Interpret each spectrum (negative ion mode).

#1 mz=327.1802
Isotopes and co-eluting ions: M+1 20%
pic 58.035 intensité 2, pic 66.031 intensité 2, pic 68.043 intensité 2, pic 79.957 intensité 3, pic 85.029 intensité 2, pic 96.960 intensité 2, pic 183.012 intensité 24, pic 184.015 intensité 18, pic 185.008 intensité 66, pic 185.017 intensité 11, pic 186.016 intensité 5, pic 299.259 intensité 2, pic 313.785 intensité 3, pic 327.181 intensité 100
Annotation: Ion formula probably C18H29O3S-. What was isolated is the M+2 isotope of that ion. Retention time: 645 s. CE 35.

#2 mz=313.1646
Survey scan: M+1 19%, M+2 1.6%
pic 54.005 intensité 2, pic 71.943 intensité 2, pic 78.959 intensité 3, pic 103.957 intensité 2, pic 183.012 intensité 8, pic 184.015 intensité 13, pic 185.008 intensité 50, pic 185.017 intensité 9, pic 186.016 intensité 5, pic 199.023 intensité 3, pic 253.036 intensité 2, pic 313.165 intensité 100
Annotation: Ion formula probably C17H27O3S-. What was isolated is the M+2 isotope of that ion. Retention time: 645 s. CE 35.

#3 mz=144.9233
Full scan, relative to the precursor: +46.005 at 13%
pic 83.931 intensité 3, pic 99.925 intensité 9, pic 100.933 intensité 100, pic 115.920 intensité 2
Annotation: Reads as inorganic or metal-containing ion. (p = 0.80). Retention time: 646 s. CE 35.

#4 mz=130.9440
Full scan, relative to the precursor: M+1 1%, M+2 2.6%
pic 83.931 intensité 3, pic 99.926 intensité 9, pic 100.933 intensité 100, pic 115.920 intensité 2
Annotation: Reads as inorganic or metal-containing ion. (p = 0.80). Retention time: 646 s. CE 35.

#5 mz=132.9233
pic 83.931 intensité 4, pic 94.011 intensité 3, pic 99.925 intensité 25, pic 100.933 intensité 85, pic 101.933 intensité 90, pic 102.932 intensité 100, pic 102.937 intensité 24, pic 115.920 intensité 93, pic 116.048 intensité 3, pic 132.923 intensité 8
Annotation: Reads as inorganic or metal-containing ion. (p = 0.80). Retention time: 646 s. CE 35.

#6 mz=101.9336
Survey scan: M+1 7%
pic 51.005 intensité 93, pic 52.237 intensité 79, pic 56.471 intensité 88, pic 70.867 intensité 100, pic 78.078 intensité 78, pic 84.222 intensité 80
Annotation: Reads as inorganic or metal-containing ion. This scan alone may not settle the call. (p = 0.78). Retention time: 647 s. CE 35.

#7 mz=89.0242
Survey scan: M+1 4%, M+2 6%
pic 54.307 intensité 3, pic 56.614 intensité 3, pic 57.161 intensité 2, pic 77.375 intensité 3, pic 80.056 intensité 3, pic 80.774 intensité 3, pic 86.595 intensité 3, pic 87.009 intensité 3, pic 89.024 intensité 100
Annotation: The ion is C3H5O3-. This scan alone may not settle the call. Retention time: 648 s. CE 35.

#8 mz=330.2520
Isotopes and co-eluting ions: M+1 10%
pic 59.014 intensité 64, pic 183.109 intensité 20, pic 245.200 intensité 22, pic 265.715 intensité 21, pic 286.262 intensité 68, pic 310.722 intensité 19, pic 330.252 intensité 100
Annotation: The ion is C22H33O2-. What was isolated is the M+1 isotope of that ion. Retention time: 649 s. CE 35.

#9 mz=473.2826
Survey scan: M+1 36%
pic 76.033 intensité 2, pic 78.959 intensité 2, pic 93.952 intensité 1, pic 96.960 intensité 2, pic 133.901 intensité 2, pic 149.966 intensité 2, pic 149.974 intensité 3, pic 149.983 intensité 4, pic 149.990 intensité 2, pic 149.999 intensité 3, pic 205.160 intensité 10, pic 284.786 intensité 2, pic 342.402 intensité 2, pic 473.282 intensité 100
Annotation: Ion formula probably C28H42O4P-. This scan alone may not settle the call. Retention time: 649 s. CE 35.

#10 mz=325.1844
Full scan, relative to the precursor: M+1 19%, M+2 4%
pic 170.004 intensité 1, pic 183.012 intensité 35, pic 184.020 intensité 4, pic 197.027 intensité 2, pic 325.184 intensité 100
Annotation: [M-H]- of C18H30O3S; a weak lead is 4-dodecan-6-ylbenzenesulfonic acid, CCCCCCC(CCCCC)c1ccc(S(=O)(=O)O)cc1 or something close to it. Likely class: Benzene and substituted derivatives. (p = 0.52). Retention time: 649 s. CE 35.
Assigned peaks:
  183.012 C8H7O3S- (C10H22 lost)
  184.020 C8H8O3S-•
  197.027 C9H9O3S- (C9H20 lost)
  325.184 C18H29O3S- precursor
Possible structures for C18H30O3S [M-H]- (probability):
  4-dodecan-3-ylbenzenesulfonic acid, CCCCCCCCCC(CC)c1ccc(S(=O)(=O)O)cc1 (30%)
  4-dodecan-2-ylbenzenesulfonic acid, CCCCCCCCCCC(C)c1ccc(S(=O)(=O)O)cc1 (9%)
  4-dodecan-6-ylbenzenesulfonic acid, CCCCCCC(CCCCC)c1ccc(S(=O)(=O)O)cc1 (3%)
  4-(4,6,8-trimethylnonan-3-yl)benzenesulfonic acid, CCC(c1ccc(S(=O)(=O)O)cc1)C(C)CC(C)CC(C)C (3%)
  something else (55%)

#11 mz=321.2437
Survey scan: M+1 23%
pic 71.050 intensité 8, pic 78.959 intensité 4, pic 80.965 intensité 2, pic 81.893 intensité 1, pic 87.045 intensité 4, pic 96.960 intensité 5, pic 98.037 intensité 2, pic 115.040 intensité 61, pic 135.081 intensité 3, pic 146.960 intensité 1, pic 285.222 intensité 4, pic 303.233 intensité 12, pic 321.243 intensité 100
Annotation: A weak lead: FA 20:3;O, C20H34O3, [M-H]-. (p = 0.68). Retention time: 650 s. CE 35.
Assigned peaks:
  71.050 C4H7O-
  87.045 C4H7O2-
  115.040 C5H7O3-
  135.081 C9H11O- (C11H22O2 lost)
  285.222 C20H29O- (2 H2O lost)
  303.233 C20H31O2- (H2O lost)
  321.243 C20H33O3- precursor

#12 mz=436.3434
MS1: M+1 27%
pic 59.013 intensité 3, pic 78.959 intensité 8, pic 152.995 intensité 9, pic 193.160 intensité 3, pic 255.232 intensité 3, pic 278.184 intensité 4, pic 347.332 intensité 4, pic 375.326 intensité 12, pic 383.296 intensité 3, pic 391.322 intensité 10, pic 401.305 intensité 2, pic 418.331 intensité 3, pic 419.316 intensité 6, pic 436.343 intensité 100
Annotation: Ion C26H46NO4-, likely [M-H]- of C26H47NO4; structure open. (p = 0.74). Retention time: 651 s. CE 35.
Assigned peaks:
  59.013 C2H3O2-
  193.160 C13H21O-
  255.232 C16H31O2- (C10H15NO2 lost)
  347.332 C24H43O- (C2H3NO3 lost)
  375.326 C25H43O2- (CH3NO2 lost)
  383.296 C26H39O2- (2 H2O + NH3 lost)
  391.322 C25H43O3- (CH3NO lost)
  401.305 C26H41O3- (H2O + NH3 lost)
  418.331 C26H44NO3- (H2O lost)
  419.316 C26H43O4- (NH3 lost)
  436.343 C26H46NO4- precursor

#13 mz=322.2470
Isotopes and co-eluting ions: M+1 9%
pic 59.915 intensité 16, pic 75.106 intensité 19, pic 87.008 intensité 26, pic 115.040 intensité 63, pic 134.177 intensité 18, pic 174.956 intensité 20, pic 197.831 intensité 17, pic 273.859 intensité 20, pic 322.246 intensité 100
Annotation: The ion is C20H33O3-. What was isolated is the M+1 isotope of that ion. Retention time: 652 s. CE 35.

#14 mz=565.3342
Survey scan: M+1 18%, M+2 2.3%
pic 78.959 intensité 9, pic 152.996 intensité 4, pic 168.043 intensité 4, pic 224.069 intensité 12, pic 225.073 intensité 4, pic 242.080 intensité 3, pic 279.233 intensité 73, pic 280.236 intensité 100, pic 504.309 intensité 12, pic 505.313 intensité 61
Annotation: The ion is C27H51NO9P-. What was isolated is the M+1 isotope of that ion. Retention time: 653 s. CE 35.

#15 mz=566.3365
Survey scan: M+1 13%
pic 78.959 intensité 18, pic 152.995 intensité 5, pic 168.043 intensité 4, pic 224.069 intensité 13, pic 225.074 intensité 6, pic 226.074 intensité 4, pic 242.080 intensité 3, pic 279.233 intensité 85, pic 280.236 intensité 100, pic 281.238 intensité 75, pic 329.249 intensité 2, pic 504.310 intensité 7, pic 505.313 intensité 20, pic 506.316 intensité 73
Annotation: The ion is C27H51NO9P-. What was isolated is the M+2 isotope of that ion. Retention time: 654 s. CE 35.

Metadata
Species: Homo sapiens
Acquired on: Thermo Fusion Tribrid Orbitrap
Preparation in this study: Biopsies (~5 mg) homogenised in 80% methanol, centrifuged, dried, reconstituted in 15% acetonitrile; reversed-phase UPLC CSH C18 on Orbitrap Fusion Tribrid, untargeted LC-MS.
Sample: treatment: before FMT-AID; material: colon biopsy; clinical group: ulcerative colitis; sample source: Biopsy; factor: Pre-FMT
Study: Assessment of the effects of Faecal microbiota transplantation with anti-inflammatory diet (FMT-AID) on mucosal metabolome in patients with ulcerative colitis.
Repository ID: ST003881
